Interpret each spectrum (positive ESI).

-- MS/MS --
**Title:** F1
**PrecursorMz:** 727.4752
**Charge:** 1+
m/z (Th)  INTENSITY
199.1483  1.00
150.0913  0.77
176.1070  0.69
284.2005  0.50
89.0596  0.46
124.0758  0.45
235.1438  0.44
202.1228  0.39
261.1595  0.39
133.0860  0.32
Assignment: Fragments with one fitting formula: 150.0913 C9H12NO+, 133.0860 C6H13O3+, 124.0758 C7H10NO+, 89.0596 C4H9O2+. Often a marker: 133.0860 (polyethylene glycol unit), 89.0596 (polyethylene glycol unit); isomers are possible. It comes off at 169 s.

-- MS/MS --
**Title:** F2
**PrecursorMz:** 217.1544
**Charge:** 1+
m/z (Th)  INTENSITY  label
72.0810  1.00  C4H10N+
160.0757  0.20
183.1019  0.20
172.9524  0.10
135.0806  0.09  C9H11O+ (loss of CH10N2O2)
165.0910  0.09
84.9598  0.08
190.9535  0.07
144.0809  0.06
55.0547  0.05  C4H7+
Assignment: Ion C10H21N2O3+, likely [M+H]+ of C10H20N2O3; structure open. Class: Carboxylic acids and derivatives. It comes off at 122 s.

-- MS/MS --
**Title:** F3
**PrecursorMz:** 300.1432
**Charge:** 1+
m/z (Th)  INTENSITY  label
282.1334  1.00  C14H20NO5+ (loss of H2O)
121.0649  0.97  C8H9O+
300.1435  0.47  C14H22NO6+ precursor
116.0707  0.37  C5H10NO2+
283.1379  0.16
70.0653  0.16  C4H8N+
199.1082  0.14
173.0920  0.10
162.0758  0.10  C6H12NO4+
264.1230  0.09  C14H18NO4+ (loss of 2 H2O)
Assignment: Ion C14H22NO6+, likely [M+H]+ of C14H21NO6; structure open. It comes off at 22 s.

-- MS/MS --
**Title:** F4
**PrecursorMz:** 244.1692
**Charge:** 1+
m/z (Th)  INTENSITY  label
244.1694  1.00  C16H22NO+ precursor
121.1013  0.12  C9H13+
201.1277  0.09  C14H17O+ (loss of C2H5N)
179.1067  0.07
119.0857  0.07  C9H11+
199.1121  0.07  C14H15O+ (loss of C2H7N)
167.1066  0.06
149.0959  0.06  C10H13O+ (loss of C6H9N)
180.1102  0.05
165.0913  0.05
Assignment: Tentatively 3-Hydroxymorphinan, Oc1ccc2c(c1)C13CCCCC1C(C2)NCC3 (C16H21NO, [M+H]+). It comes off at 158 s.
Possible structures for C16H21NO [M+H]+ (probability): 3-Hydroxymorphinan, Oc1ccc2c(c1)C13CCCCC1C(C2)NCC3 61%; O=C1CC=CC2=C1CC1NCCC23CCCCC13 7%; none of these 32%

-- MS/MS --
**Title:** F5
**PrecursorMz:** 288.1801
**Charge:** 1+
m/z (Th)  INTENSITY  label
288.1801  1.00  C14H26NO5+ precursor
270.1701  0.39  C14H24NO4+ (loss of H2O)
90.9766  0.28
154.1227  0.25  C9H16NO+
166.1229  0.21  C10H16NO+
264.8735  0.17
244.1545  0.16  C12H22NO4+ (loss of C2H4O)
208.1337  0.12  C12H18NO2+ (loss of C2H8O3)
130.0502  0.10  C5H8NO3+
72.0810  0.10  C4H10N+
Assignment: Tentative composition C14H26NO5+. It comes off at 77 s.

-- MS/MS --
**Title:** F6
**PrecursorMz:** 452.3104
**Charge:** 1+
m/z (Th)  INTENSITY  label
152.1070  1.00  C9H14NO+
246.1850  0.98  C16H24NO+
161.1324  0.97  C12H17+
190.1229  0.82  C12H16NO+
98.0601  0.50  C5H8NO+
180.1383  0.44  C11H18NO+
416.2902  0.33  C24H38N3O3+ (loss of 2 H2O)
331.2382  0.24  C20H31N2O2+
86.0601  0.24  C4H8NO+
247.1885  0.21
Assignment: Tentative composition C24H42N3O5+. It comes off at 155 s.

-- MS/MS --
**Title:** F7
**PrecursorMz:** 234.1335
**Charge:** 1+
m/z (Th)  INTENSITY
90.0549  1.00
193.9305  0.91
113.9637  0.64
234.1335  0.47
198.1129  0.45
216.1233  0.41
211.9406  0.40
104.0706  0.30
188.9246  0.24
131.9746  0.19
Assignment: Ion C10H20NO5+, likely [M+H]+ of C10H19NO5; structure open. It comes off at 78 s.

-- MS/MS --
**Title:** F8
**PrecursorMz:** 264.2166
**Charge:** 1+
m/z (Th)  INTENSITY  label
183.1383  1.00  C11H19O2+ (loss of C2H11NO2)
122.0714  0.61
201.1490  0.60  C11H21O3+ (loss of C2H9NO)
73.0651  0.34  C4H9O+
116.0707  0.30  C5H10NO2+
86.0965  0.29  C5H12N+
120.0809  0.27  C8H10N+
204.1386  0.21
93.0699  0.20  C7H9+
70.0653  0.20  C4H8N+
Assignment: Ion C13H30NO4+, likely [M+H]+ of C13H29NO4; structure open. A better scan would help confirm this. It comes off at 136 s.

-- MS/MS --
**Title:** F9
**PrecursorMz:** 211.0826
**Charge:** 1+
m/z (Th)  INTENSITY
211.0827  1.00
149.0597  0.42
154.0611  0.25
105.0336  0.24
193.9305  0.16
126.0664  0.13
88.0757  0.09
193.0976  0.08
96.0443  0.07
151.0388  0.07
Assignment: Ion C8H11N4O3+, likely [M+H]+ of C8H10N4O3; structure open. It comes off at 91 s.

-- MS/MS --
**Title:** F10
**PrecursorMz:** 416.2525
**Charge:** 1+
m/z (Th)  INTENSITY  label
416.2516  1.00  C21H35N3NaO4+ precursor
89.0597  0.53
133.0861  0.25
73.0286  0.17  C3H5O2+
103.0390  0.11  C4H7O3+
86.0964  0.10  C5H12N+
111.0441  0.06  C6H7O2+
241.0423  0.05
97.0648  0.04  C6H9O+
398.1596  0.04
Assignment: Tentative composition C21H35N3NaO4+. This ion alone may not settle the call. It comes off at 160 s.

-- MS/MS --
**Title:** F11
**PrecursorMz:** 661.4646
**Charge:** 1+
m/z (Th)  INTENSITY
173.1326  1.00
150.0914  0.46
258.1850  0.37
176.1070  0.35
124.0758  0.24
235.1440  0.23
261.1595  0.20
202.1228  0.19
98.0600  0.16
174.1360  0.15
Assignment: Fragments with one fitting formula: 173.1326 C13H17+, 150.0914 C9H12NO+, 124.0758 C7H10NO+, 98.0600 C5H8NO+. It comes off at 167 s.

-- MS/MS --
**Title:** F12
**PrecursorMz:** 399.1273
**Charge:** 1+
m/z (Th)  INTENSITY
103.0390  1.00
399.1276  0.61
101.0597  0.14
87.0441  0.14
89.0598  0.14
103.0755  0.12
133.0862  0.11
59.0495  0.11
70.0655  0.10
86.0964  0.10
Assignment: Likely magnesium adduct ion: MgC18H21N3O6+. It comes off at 146 s.

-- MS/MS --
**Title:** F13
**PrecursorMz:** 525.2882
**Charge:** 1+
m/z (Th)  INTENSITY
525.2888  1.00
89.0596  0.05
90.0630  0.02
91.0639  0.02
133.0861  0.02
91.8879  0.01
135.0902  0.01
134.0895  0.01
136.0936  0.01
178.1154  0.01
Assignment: Fragments with one fitting formula: 133.0861 C6H13O3+, 89.0596 C4H9O2+. Often a marker: 133.0861 (polyethylene glycol unit), 89.0596 (polyethylene glycol unit); isomers are possible. It comes off at 160 s.

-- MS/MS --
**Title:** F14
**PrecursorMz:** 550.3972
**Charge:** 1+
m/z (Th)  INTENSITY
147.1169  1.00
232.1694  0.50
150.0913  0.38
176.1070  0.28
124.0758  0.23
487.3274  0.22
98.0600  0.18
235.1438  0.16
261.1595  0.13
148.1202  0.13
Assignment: Fragments with one fitting formula: 150.0913 C9H12NO+, 147.1169 C11H15+, 124.0758 C7H10NO+, 98.0600 C5H8NO+. It comes off at 162 s.

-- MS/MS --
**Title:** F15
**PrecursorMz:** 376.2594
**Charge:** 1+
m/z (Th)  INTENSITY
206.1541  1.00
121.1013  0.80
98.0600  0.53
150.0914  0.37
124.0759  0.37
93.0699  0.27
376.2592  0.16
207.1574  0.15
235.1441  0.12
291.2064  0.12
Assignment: Formula candidates: C21H34N3O3+ 0.75. If right, neutral C21H33N3O3, [M+H]+. Under C21H34N3O3+: peaks explained: 291.2064 C17H27N2O2+, 235.1441 C13H19N2O2+, 206.1541 C13H20NO+, 150.0914 C9H12NO+, 124.0759 C7H10NO+, 121.1013 C9H13+, 98.0600 C5H8NO+, 93.0699 C7H9+. It comes off at 157 s.

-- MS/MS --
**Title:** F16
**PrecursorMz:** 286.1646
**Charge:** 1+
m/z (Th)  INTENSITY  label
222.1488  1.00  C13H20NO2+ (loss of CH2O2 + H2O)
286.1648  0.79  C14H24NO5+ precursor
250.1435  0.56  C14H20NO3+ (loss of 2 H2O)
129.1024  0.29
116.0706  0.17  C5H10NO2+
223.1524  0.14
86.0964  0.14  C5H12N+
251.1473  0.11
72.0810  0.11  C4H10N+
157.0972  0.10
Assignment: The ion is C14H24NO5+. A better scan would help confirm this. It comes off at 129 s.

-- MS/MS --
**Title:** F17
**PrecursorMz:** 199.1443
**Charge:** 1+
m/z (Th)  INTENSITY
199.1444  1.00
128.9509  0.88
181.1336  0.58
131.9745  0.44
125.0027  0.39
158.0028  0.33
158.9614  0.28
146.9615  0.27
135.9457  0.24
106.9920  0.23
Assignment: Tentative composition C10H19N2O2+. This ion alone may not settle the call. Much of the strong signal is not assigned to this ion. It comes off at 114 s.

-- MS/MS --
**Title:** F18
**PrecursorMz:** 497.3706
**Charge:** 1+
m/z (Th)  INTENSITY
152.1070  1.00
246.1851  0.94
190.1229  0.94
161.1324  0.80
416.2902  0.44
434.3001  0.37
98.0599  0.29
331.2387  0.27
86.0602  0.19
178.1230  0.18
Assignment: Formula candidates: C24H54N2O6P+ 0.08. Fragments with one fitting formula: 161.1324 C12H17+, 152.1070 C9H14NO+, 98.0599 C5H8NO+, 86.0602 C4H8NO+. It comes off at 153 s.

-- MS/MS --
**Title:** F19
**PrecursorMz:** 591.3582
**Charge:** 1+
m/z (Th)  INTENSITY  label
89.0596  1.00  C4H9O2+
103.0389  0.85  C4H7O3+
133.0860  0.50  C6H13O3+
87.0440  0.22  C4H7O2+
177.1121  0.10  C8H17O4+
147.0652  0.08  C6H11O4+
131.0704  0.07  C6H11O3+
103.0752  0.06  C5H11O2+
59.0495  0.06  C3H7O+
90.0630  0.05
Assignment: Tentatively HO-PEG13-OH, OCCOCCOCCOCCOCCOCCOCCOCCOCCOCCOCCOCCOCCO (C26H54O14, [M+H]+). Class: Organooxygen compounds. It comes off at 168 s.
Possible structures for C26H54O14 [M+H]+ (probability): HO-PEG13-OH, OCCOCCOCCOCCOCCOCCOCCOCCOCCOCCOCCOCCOCCO 68%; none of these 32%

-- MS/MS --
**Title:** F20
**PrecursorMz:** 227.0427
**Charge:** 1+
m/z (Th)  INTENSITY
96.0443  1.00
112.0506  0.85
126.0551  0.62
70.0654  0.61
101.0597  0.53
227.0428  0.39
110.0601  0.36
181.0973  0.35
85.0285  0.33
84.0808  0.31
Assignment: Fragments with one fitting formula: 112.0506 C4H6N3O+, 96.0443 C5H6NO+, 85.0285 C4H5O2+, 70.0654 C4H8N+. Often a marker: 70.0654 (proline immonium); isomers are possible. It comes off at 17 s.

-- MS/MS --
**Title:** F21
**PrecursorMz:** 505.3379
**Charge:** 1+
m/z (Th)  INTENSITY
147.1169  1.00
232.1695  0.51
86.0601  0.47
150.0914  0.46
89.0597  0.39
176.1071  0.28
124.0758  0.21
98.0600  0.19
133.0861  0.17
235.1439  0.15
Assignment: Fragments with one fitting formula: 150.0914 C9H12NO+, 147.1169 C11H15+, 133.0861 C6H13O3+, 124.0758 C7H10NO+, 98.0600 C5H8NO+, 89.0597 C4H9O2+, 86.0601 C4H8NO+. Often a marker: 133.0861 (polyethylene glycol unit), 89.0597 (polyethylene glycol unit); isomers are possible. It comes off at 170 s.

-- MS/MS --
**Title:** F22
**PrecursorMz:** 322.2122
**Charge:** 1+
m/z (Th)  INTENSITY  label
322.2124  1.00  C17H28N3O3+ precursor
124.0759  0.71  C7H10NO+
237.1596  0.46  C13H21N2O2+ (loss of C4H7NO)
98.0600  0.46  C5H8NO+
152.1071  0.32  C9H14NO+
129.1024  0.17  C6H13N2O+
166.0864  0.09  C9H12NO2+
120.0810  0.08  C8H10N+
238.1629  0.08
72.0811  0.06  C4H10N+
Assignment: Tentative composition C17H28N3O3+. It comes off at 147 s.
Possible structures for C17H27N3O3 [M+H]+ (probability): O=C1CCCN1CCC(CCN1CCCC1=O)N1CCCC1=O (in silico) 14%; none of these 86%

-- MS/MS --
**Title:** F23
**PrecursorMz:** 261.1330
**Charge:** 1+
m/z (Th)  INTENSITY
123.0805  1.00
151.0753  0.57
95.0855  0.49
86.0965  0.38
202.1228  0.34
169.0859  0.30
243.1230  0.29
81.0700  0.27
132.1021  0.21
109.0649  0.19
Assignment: Precursor loses H2O to 243.1230, C6H12O6 to 81.0700. Fragments with one fitting formula: 132.1021 C6H14NO2+, 123.0805 C8H11O+, 109.0649 C7H9O+, 95.0855 C7H11+, 86.0965 C5H12N+, 81.0700 C6H9+. Often a marker: 86.0965 (leucine or isoleucine immonium); isomers are possible. It comes off at 146 s.

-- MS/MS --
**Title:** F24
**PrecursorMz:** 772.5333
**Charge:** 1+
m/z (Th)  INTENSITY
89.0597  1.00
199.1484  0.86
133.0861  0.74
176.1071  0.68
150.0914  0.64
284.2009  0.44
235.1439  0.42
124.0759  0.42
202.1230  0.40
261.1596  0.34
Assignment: Fragments with one fitting formula: 150.0914 C9H12NO+, 133.0861 C6H13O3+, 124.0759 C7H10NO+, 89.0597 C4H9O2+. Often a marker: 133.0861 (polyethylene glycol unit), 89.0597 (polyethylene glycol unit); isomers are possible. It comes off at 171 s.

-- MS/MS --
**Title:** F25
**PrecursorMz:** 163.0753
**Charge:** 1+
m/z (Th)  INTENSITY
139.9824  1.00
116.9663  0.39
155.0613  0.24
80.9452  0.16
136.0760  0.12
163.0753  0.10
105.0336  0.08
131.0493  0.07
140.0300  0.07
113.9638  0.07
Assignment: Tentative composition C10H11O2+. May be an in-source fragment. Much of the strong signal is not assigned to this ion. It comes off at 143 s.

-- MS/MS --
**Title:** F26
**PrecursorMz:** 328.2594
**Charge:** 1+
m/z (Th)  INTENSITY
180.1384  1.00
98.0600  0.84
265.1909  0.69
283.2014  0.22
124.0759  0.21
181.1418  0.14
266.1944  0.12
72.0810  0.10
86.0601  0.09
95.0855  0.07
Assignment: Formula candidates: C17H34N3O3+ 0.51. If right, neutral C17H33N3O3, [M+H]+. Under C17H34N3O3+: assigned ions: 283.2014 C15H27N2O3+, 265.1909 C15H25N2O2+, 180.1384 C11H18NO+, 124.0759 C7H10NO+, 98.0600 C5H8NO+, 95.0855 C7H11+, 86.0601 C4H8NO+, 72.0810 C4H10N+. Precursor loses C2H7N to 283.2014. It comes off at 147 s.

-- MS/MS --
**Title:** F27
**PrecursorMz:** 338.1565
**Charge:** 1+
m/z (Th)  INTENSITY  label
338.1571  1.00  C15H25NNaO6+ precursor
248.1256  0.12  C12H19NNaO3+ (loss of C3H6O3)
86.0600  0.05  C4H8NO+
86.0964  0.03  C5H12N+
249.1292  0.03
70.0654  0.03  C4H8N+
302.1367  0.03
198.1239  0.03
320.1470  0.02  C15H23NNaO5+ (loss of H2O)
126.0914  0.02  C7H12NO+
Assignment: Ion C15H25NNaO6+, likely [M+Na]+ of C15H25NO6; structure open. A better scan would help confirm this. It comes off at 166 s.

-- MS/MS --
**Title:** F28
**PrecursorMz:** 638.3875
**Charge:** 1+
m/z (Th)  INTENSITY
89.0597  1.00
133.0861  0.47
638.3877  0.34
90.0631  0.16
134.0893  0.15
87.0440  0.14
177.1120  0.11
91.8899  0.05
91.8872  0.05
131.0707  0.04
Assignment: Fragments with one fitting formula: 133.0861 C6H13O3+, 89.0597 C4H9O2+, 87.0440 C4H7O2+. Often a marker: 133.0861 (polyethylene glycol unit), 89.0597 (polyethylene glycol unit); isomers are possible. It comes off at 167 s.

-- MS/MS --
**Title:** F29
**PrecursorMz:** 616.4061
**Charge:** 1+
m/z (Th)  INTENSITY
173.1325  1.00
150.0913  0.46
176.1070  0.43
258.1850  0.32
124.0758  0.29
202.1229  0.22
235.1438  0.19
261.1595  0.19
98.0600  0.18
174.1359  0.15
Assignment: Fragments with one fitting formula: 173.1325 C13H17+, 150.0913 C9H12NO+, 124.0758 C7H10NO+, 98.0600 C5H8NO+. It comes off at 165 s.

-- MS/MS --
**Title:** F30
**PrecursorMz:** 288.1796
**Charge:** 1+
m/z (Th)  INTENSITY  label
270.1698  1.00  C14H24NO4+ (loss of H2O)
234.1487  0.44  C14H20NO2+ (loss of 3 H2O)
90.9767  0.43
288.1816  0.42  C14H26NO5+ precursor
129.1024  0.35
123.0441  0.30  C7H7O2+
252.1595  0.26  C14H22NO3+ (loss of 2 H2O)
271.1733  0.18
86.0964  0.17  C5H12N+
139.0394  0.16  C7H7O3+
Assignment: Ion C14H26NO5+, likely [M+H]+ of C14H25NO5; structure open. A better scan would help confirm this. It comes off at 121 s.

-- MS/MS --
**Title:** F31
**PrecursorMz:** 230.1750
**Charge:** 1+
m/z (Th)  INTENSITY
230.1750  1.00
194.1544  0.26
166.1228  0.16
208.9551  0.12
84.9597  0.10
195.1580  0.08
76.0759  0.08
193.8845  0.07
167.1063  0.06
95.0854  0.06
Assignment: Tentative composition C12H24NO3+. It comes off at 88 s.

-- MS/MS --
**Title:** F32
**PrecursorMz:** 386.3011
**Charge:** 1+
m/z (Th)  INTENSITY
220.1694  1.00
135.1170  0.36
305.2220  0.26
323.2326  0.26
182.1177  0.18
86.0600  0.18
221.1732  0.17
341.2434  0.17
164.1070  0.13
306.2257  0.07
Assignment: Formula candidates: C20H40N3O4+ 0.13. Precursor loses C2H7N to 341.2434. Fragments with one fitting formula: 164.1070 C10H14NO+, 135.1170 C10H15+, 86.0600 C4H8NO+. It comes off at 132 s.

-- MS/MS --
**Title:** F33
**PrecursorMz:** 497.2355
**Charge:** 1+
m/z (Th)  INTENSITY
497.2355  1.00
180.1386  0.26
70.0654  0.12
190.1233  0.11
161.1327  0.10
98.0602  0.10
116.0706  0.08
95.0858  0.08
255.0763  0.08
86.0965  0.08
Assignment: Fragments with one fitting formula: 161.1327 C12H17+, 116.0706 C5H10NO2+, 98.0602 C5H8NO+, 95.0858 C7H11+, 86.0965 C5H12N+, 70.0654 C4H8N+. Often a marker: 86.0965 (leucine or isoleucine immonium), 70.0654 (proline immonium); isomers are possible. It comes off at 157 s.

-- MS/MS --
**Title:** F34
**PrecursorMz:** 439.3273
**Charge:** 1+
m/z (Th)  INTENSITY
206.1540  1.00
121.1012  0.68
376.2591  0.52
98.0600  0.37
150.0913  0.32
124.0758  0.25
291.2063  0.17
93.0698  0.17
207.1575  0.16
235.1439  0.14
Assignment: Formula candidates: C23H43N4O4+ 0.40. Fragments with one fitting formula: 150.0913 C9H12NO+, 124.0758 C7H10NO+, 121.1012 C9H13+, 98.0600 C5H8NO+, 93.0698 C7H9+. It comes off at 156 s.

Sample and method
Organism: Homo sapiens
Mass spectrometer: Q Exactive
Clinical group: schizophrenia
Material: stool
Method: positive mode, Q Exactive
Data set: Schizophrenia and aging study
